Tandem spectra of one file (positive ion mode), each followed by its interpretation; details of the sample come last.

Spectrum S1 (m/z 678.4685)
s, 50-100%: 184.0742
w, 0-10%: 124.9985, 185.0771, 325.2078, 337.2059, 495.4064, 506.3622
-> Ion C35H69NO9P+, likely [M+H]+ of C35H68NO9P; structure open. Likely class: Glycerophospholipids. (p = 0.79). It comes off at 8.1 min.
Peak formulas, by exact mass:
- 184.0742 = C5H15NO4P+

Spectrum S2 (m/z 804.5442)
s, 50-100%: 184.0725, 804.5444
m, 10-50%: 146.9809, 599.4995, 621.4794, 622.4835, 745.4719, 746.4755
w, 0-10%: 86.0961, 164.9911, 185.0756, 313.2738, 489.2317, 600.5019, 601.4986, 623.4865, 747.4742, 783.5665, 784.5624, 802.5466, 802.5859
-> Precursor loses C3H9N to 745.4719. Fragments with one fitting formula: 86.0961 C5H12N+. Formula: undetermined. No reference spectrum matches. It comes off at 9.0 min.

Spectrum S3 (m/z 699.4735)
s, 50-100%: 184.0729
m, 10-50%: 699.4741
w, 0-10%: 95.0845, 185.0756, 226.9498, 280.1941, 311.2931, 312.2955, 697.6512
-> Best ion formula, uncertain: C37H68N2O8P+. It comes off at 8.9 min.
Peak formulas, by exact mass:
- 184.0729 = C5H15NO4P+
- 699.4741 = C37H68N2O8P+ (precursor)

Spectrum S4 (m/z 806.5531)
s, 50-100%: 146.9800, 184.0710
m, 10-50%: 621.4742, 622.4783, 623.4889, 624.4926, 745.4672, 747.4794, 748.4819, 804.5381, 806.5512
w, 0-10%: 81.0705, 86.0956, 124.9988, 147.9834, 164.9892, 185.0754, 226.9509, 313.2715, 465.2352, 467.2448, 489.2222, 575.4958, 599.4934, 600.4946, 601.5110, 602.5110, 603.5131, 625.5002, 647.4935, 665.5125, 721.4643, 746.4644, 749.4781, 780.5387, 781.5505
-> Precursor loses C3H9N to 747.4794. Fragments with one fitting formula: 86.0956 C5H12N+. Formula: undetermined. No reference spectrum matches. It comes off at 9.7 min.

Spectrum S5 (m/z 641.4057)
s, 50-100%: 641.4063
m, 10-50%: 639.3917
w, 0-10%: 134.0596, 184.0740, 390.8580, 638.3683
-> Best ion formula, uncertain: C36H58NaO8+. A better scan would help confirm this. It comes off at 8.4 min.

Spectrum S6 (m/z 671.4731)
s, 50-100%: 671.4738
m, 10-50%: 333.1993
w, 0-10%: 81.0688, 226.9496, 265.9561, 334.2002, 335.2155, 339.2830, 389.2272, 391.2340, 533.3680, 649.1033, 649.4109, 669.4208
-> Candidate ion formulas, none certain: C34H69N2NaO7P+ 0.18. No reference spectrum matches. It comes off at 9.9 min.

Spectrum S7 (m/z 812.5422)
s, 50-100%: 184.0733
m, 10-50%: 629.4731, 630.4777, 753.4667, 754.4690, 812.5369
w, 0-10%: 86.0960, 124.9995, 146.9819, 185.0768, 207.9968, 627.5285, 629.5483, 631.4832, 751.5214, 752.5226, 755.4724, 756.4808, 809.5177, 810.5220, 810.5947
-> Best ion formula, uncertain: C42H80NNaO10P+. Likely class: Glycerophospholipids. (p = 0.62). It comes off at 8.4 min.
Peak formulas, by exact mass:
- 86.0960 = C5H12N+
- 146.9819 = C2H5NaO4P+
- 753.4667 = C39H71NaO10P+ loss of C3H9N
- 812.5369 = C42H80NNaO10P+ (precursor)

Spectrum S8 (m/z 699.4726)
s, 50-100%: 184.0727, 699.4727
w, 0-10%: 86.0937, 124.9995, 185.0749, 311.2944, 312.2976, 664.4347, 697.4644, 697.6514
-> Best ion formula, uncertain: C37H68N2O8P+. It comes off at 8.9 min.
Peak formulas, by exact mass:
- 184.0727 = C9H12O4+•
- 311.2944 = C20H39O2+
- 699.4727 = C37H68N2O8P+ (precursor)

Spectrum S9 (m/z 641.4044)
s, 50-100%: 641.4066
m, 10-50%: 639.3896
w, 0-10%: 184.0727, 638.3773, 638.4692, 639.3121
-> Best ion formula, uncertain: C36H58NaO8+. A better scan would help confirm this. It comes off at 8.3 min.

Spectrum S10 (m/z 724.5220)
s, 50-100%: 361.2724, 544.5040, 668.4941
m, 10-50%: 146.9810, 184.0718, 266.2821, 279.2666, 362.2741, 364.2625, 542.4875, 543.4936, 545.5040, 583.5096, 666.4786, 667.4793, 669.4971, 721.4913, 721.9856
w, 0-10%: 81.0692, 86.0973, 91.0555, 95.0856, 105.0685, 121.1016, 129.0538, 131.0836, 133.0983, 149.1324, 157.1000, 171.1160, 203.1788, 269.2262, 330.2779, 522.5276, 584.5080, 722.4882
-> Composition C41H75NO7P+; not identified further. It comes off at 8.8 min.

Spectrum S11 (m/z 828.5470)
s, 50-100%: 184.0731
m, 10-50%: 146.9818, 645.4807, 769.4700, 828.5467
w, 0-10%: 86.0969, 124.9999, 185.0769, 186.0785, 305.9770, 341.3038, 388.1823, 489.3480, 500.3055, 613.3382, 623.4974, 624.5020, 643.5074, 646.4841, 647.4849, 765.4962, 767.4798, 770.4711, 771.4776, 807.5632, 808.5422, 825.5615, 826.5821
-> Best ion formula, uncertain: C46H80NNaO8P+. Likely class: Glycerophospholipids. (p = 0.89). It comes off at 8.7 min.
Peak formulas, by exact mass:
- 146.9818 = C2H5NaO4P+
- 770.4711 = C42H70NNaO8P+ loss of C4H10
- 828.5467 = C46H80NNaO8P+ (precursor)

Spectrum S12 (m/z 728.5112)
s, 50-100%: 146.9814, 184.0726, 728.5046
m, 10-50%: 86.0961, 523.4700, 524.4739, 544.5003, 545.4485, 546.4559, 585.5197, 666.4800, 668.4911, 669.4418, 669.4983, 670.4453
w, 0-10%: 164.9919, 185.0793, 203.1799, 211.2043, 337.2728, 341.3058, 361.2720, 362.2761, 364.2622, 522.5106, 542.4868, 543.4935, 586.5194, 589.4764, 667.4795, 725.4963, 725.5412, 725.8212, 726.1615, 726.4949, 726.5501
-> Precursor loses C3H9N to 669.4418, C2H4O2 to 668.4911. Fragments with one fitting formula: 86.0961 C5H12N+. Formula: undetermined. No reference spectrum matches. It comes off at 9.1 min.

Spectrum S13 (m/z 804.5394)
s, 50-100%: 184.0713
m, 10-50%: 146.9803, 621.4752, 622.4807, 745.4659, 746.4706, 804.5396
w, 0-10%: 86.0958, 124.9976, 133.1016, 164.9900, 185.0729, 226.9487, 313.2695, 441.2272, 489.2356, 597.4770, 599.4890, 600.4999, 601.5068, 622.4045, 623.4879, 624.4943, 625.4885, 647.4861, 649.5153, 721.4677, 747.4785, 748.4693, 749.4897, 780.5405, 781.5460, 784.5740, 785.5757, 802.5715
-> Precursor loses C3H9N to 745.4659. Fragments with one fitting formula: 86.0958 C5H12N+. Formula: undetermined. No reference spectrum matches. It comes off at 9.5 min.

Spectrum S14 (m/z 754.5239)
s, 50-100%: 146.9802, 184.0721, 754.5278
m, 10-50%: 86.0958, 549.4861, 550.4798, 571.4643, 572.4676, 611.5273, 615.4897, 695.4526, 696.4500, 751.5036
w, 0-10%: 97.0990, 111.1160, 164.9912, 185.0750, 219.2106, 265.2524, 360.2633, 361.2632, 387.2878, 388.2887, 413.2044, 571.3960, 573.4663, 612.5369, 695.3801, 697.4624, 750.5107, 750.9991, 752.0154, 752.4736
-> Precursor loses C3H9N to 695.4526. Fragments with one fitting formula: 86.0958 C5H12N+. Formula: undetermined. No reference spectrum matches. It comes off at 9.2 min.

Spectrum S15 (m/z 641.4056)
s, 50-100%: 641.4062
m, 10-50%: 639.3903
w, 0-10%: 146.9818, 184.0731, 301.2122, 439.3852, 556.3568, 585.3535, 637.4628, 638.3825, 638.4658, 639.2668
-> Best ion formula, uncertain: C36H58NaO8+. A better scan would help confirm this. It comes off at 8.3 min.

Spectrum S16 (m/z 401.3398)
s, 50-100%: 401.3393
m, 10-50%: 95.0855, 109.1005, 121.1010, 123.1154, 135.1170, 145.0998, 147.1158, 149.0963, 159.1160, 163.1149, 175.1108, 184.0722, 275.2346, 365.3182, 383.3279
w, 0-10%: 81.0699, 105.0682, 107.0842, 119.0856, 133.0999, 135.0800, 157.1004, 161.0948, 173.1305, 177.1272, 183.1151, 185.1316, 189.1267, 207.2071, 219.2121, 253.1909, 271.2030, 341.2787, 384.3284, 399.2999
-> Precursor loses 2 H2O to 365.3182. Fragments with one fitting formula: 135.1170 C10H15+, 119.0856 C9H11+, 95.0855 C7H11+, 81.0699 C6H9+. Candidate ion formulas, none certain: C25H46NaO2+ 0.09. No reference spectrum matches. It comes off at 8.9 min.

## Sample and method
Organism: Mus musculus
MS platform: impact
Preparation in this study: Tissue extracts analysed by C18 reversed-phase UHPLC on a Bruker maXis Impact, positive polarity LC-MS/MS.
Sample: material: uterus; treatment: Trichomonas colonization; method: C18 RP-UHPLC positive maXis Impact
Keywords: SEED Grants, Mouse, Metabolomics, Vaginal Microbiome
